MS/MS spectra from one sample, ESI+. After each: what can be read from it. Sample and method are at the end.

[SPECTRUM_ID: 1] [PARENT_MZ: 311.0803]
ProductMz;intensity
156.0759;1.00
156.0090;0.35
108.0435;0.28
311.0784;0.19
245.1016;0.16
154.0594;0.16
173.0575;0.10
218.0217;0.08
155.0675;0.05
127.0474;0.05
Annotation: Likely Sulfadimethoxine, COc1cc(NS(=O)(=O)c2ccc(N)cc2)nc(OC)n1 (C12H14N4O4S, [M+H]+). Likely class: Benzene and substituted derivatives. Estimated probability 0.77. Observed at 4.7 min.
Annotated peaks: 311.0784: C12H15N4O4S+ precursor | 245.1016: C12H13N4O2+ | 156.0759: C6H10N3O2+ | 154.0594: C6H8N3O2+ | 108.0435: C6H6NO+
Possible structures for C12H14N4O4S [M+H]+ (probability): Sulfadimethoxine, COc1cc(NS(=O)(=O)c2ccc(N)cc2)nc(OC)n1, p=0.77 | sulphamoprine, COc1cc(OC)nc(NS(=O)(=O)c2ccc(N)cc2)n1, p=0.09 | Sulfadoxine, COc1ncnc(NS(=O)(=O)c2ccc(N)cc2)c1OC, p=0.05 | something else, p=0.09

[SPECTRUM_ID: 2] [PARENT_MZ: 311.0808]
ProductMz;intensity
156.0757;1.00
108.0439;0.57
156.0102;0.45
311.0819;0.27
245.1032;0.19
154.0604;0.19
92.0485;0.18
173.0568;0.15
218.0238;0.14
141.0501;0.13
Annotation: Likely Sulfadimethoxine, COc1cc(NS(=O)(=O)c2ccc(N)cc2)nc(OC)n1 (C12H14N4O4S, [M+H]+). Likely class: Benzene and substituted derivatives. Estimated probability 0.78. Observed at 4.7 min.
Annotated peaks: 311.0819: C12H15N4O4S+ precursor | 245.1032: C12H13N4O2+ | 218.0238: C6H8N3O4S+ | 173.0568: C6H9N2O4+ | 156.0757: C6H10N3O2+ | 156.0102: C6H6NO2S+ | 154.0604: C6H8N3O2+ | 108.0439: C6H6NO+ | 92.0485: C6H6N+
Possible structures for C12H14N4O4S [M+H]+ (probability): Sulfadimethoxine, COc1cc(NS(=O)(=O)c2ccc(N)cc2)nc(OC)n1, p=0.78 | sulphamoprine, COc1cc(OC)nc(NS(=O)(=O)c2ccc(N)cc2)n1, p=0.09 | Sulfadoxine, COc1ncnc(NS(=O)(=O)c2ccc(N)cc2)c1OC, p=0.05 | something else, p=0.08

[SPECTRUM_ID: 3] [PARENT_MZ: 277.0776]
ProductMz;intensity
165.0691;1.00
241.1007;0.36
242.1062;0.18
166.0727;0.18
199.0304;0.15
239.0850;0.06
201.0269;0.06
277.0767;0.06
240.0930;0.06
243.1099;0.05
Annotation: Likely (2-Chlorophenyl)diphenylmethanol, OC(c1ccccc1)(c1ccccc1)c1ccccc1Cl (C19H15ClO, [M+H-H2O]+). Likely class: Triphenyl compounds. Estimated probability 0.76. Observed at 5.8 min.
Annotated peaks: 277.0767: C19H14Cl+ precursor | 241.1007: C19H13+ | 199.0304: C13H8Cl+ | 165.0691: C13H9+
Possible structures for C19H15ClO [M+H-H2O]+ (probability): (2-Chlorophenyl)diphenylmethanol, OC(c1ccccc1)(c1ccccc1)c1ccccc1Cl, p=0.76 | something else, p=0.24

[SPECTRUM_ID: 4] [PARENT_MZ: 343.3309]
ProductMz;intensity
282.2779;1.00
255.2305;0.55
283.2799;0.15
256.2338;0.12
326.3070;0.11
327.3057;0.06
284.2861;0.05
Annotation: Ion C20H43N2O2+, likely [M+H]+ of C20H42N2O2; structure open. Estimated probability 0.97. Observed at 7.6 min.
Annotated peaks: 326.3070: C20H40NO2+ | 282.2779: C18H36NO+ | 255.2305: C16H31O2+
Possible structures for C20H42N2O2 [M+H]+ (probability): N-[2-(2-hydroxyethylamino)ethyl]hexadecanamide, CCCCCCCCCCCCCCCC(=O)NCCNCCO, p=0.30 | CCCCCCCCCCCCCCCC(=O)N(CCN)CCO (in silico), p=0.09 | something else, p=0.61

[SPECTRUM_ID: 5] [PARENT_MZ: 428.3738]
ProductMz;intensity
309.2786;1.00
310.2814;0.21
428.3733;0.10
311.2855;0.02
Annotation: Tentatively CCCCCCCCC=CCCCCCCCC(=O)OCC[N+](C)(CCO)CCO or a related isomer (C25H50NO4, [M]+). Estimated probability 0.59. Observed at 8.3 min.
Annotated peaks: 428.3733: C25H50NO4+ precursor | 309.2786: C20H37O2+
Possible structures for C25H50NO4 [M]+ (probability): CCCCCCCCC=CCCCCCCCC(=O)OCC[N+](C)(CCO)CCO, p=0.59 | something else, p=0.41

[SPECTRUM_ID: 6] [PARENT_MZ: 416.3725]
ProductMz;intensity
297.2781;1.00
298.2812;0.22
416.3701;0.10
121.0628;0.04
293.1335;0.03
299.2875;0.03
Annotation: Best ion formula, uncertain: C24H50NO4+. Estimated probability 0.75. Observed at 8.5 min.
Annotated peaks: 416.3701: C24H50NO4+ precursor | 297.2781: C19H37O2+
Possible structures for C24H50NO4 [M]+ (probability): CCCCCCCCCCCCCCCCC(=O)OCC[N+](C)(CCO)CCO (in silico), p=0.11 | something else, p=0.89

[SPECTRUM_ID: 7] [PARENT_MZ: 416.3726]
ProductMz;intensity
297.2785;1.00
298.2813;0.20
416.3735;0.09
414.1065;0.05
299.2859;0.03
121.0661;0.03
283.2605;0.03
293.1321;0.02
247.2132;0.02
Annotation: Best ion formula, uncertain: C24H50NO4+. Estimated probability 0.75. Observed at 8.5 min.
Annotated peaks: 416.3735: C24H50NO4+ precursor | 297.2785: C19H37O2+
Possible structures for C24H50NO4 [M]+ (probability): CCCCCCCCCCCCCCCCC(=O)OCC[N+](C)(CCO)CCO (in silico), p=0.11 | something else, p=0.89

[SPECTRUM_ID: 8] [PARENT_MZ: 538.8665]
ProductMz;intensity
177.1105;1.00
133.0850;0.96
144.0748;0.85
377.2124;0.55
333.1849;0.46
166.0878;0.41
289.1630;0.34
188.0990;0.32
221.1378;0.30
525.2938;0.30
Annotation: By mass alone: 144.0748 C5H10N3O2+. No formula scored well. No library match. Observed at 8.8 min.

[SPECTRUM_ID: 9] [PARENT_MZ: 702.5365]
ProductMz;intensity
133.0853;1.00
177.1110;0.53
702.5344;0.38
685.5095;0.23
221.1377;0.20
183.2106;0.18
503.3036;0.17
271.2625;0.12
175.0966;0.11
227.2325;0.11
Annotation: Ion C35H76NO12+, likely [M+NH4]+ of C35H72O12; structure open. Likely class: Organooxygen compounds. Estimated probability 0.80. Observed at 9.0 min.
Annotated peaks: 702.5344: C35H76NO12+ precursor | 685.5095: C35H73O12+ | 503.3036: C22H47O12+ | 271.2625: C17H35O2+ | 221.1377: C10H21O5+ | 183.2106: C13H27+ | 175.0966: C8H15O4+ | 133.0853: C6H13O3+
Possible structures for C35H72O12 [M+NH4]+ (probability): CCCCCCCCCCCCCOCCOCCOCCOCCOCCOCCOCCOCCOCCOCCOCCO, p=0.32 | CC(C)CCCCCCCCCCOCCOCCOCCOCCOCCOCCOCCOCCOCCOCCOCCO, p=0.04 | something else, p=0.64

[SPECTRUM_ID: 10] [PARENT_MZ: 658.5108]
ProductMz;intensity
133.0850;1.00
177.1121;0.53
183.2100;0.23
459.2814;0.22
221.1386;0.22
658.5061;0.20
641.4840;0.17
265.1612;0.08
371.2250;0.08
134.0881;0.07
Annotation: Ion C33H72NO11+, likely [M+NH4]+ of C33H68O11; structure open. Estimated probability 0.87. Observed at 9.0 min.
Annotated peaks: 658.5061: C33H72NO11+ precursor | 641.4840: C33H69O11+ | 459.2814: C20H43O11+ | 371.2250: C16H35O9+ | 265.1612: C19H21O+ | 221.1386: C10H21O5+ | 183.2100: C13H27+ | 133.0850: C6H13O3+
Possible structures for C33H68O11 [M+NH4]+ (probability): CCCCCCCCCCCC(C)OCCOCCOCCOCCOCCOCCOCCOCCOCCOCCO, p=0.13 | C13-Alcohol-10-ethoxylate, CCCCCCCCCCCCCOCCOCCOCCOCCOCCOCCOCCOCCOCCOCCO, p=0.11 | something else, p=0.76

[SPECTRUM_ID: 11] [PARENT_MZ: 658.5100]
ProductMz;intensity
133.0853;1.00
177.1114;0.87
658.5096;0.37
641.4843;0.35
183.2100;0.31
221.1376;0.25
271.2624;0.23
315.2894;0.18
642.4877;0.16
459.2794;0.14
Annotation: Tentatively C13-Alcohol-10-ethoxylate, CCCCCCCCCCCCCOCCOCCOCCOCCOCCOCCOCCOCCOCCOCCO or a related isomer (C33H68O11, [M+NH4]+). Likely class: Organooxygen compounds. Estimated probability 0.52. Observed at 9.0 min.
Annotated peaks: 658.5096: C33H72NO11+ precursor | 641.4843: C33H69O11+ | 459.2794: C20H43O11+ | 315.2894: C19H39O3+ | 271.2624: C17H35O2+ | 221.1376: C10H21O5+ | 183.2100: C13H27+ | 133.0853: C6H13O3+
Possible structures for C33H68O11 [M+NH4]+ (probability): C13-Alcohol-10-ethoxylate, CCCCCCCCCCCCCOCCOCCOCCOCCOCCOCCOCCOCCOCCOCCO, p=0.41 | CC(C)CCCCCCCCCCOCCOCCOCCOCCOCCOCCOCCOCCOCCOCCO, p=0.04 | something else, p=0.55

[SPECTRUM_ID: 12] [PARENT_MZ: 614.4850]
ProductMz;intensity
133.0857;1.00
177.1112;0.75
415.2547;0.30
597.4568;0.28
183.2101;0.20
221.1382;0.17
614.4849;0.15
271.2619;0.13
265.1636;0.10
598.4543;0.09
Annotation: Tentatively CCCCCCCCCCCCCOCCOCCOCCOCCOCCOCCOCCOCCOCCO or a related isomer (C31H64O10, [M+NH4]+). Estimated probability 0.50. Observed at 9.0 min.
Annotated peaks: 614.4849: C31H68NO10+ precursor | 598.4543: C30H64NO10+ | 597.4568: C31H65O10+ | 415.2547: C18H39O10+ | 271.2619: C17H35O2+ | 265.1636: C12H25O6+ | 221.1382: C10H21O5+ | 183.2101: C13H27+ | 133.0857: C6H13O3+
Possible structures for C31H64O10 [M+NH4]+ (probability): CCCCCCCCCCCCCOCCOCCOCCOCCOCCOCCOCCOCCOCCO, p=0.37 | CC(C)CCCCCCCCCCOCCOCCOCCOCCOCCOCCOCCOCCOCCO, p=0.06 | CCCCCCCCCCC(C)COCCOCCOCCOCCOCCOCCOCCOCCOCCO, p=0.04 | something else, p=0.53

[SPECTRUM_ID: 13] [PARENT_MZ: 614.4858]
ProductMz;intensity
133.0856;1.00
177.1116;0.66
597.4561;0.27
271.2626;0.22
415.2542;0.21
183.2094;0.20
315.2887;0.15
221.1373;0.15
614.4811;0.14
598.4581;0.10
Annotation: Tentatively CCCCCCCCCCCCCOCCOCCOCCOCCOCCOCCOCCOCCOCCO or a related isomer (C31H64O10, [M+NH4]+). Likely class: Organooxygen compounds. Estimated probability 0.51. Observed at 9.0 min.
Annotated peaks: 614.4811: C31H68NO10+ precursor | 597.4561: C31H65O10+ | 415.2542: C18H39O10+ | 315.2887: C19H39O3+ | 271.2626: C17H35O2+ | 221.1373: C10H21O5+ | 183.2094: C13H27+ | 133.0856: C6H13O3+
Possible structures for C31H64O10 [M+NH4]+ (probability): CCCCCCCCCCCCCOCCOCCOCCOCCOCCOCCOCCOCCOCCO, p=0.37 | CC(C)CCCCCCCCCCOCCOCCOCCOCCOCCOCCOCCOCCOCCO, p=0.06 | CCCCCCCCCCC(C)COCCOCCOCCOCCOCCOCCOCCOCCOCCO, p=0.04 | something else, p=0.53

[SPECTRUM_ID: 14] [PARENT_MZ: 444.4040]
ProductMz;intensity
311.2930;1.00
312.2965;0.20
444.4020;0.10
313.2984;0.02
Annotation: Best ion formula, uncertain: C26H54NO4+. Estimated probability 0.68. Observed at 9.4 min.
Annotated peaks: 444.4020: C26H54NO4+ precursor | 311.2930: C20H39O2+
Possible structures for C26H54NO4 [M]+ (probability): CCCCCCCCCCCCCCCCCC(=O)OCC[N+](C)(C)CCOCCO (in silico), p=0.11 | something else, p=0.89

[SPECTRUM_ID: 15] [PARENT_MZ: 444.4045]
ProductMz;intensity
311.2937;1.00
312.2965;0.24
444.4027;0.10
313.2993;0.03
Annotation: Best ion formula, uncertain: C26H54NO4+. Estimated probability 0.68. Observed at 9.4 min.
Annotated peaks: 444.4027: C26H54NO4+ precursor | 311.2937: C20H39O2+
Possible structures for C26H54NO4 [M]+ (probability): CCCCCCCCCCCCCCCCCC(=O)OCC[N+](C)(C)CCOCCO (in silico), p=0.11 | something else, p=0.89

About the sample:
Species named by the depositors: Homo sapiens
Instrument: maXis
Sample: material: child mattress dust; health: no asthma
Project: Mattress Dust
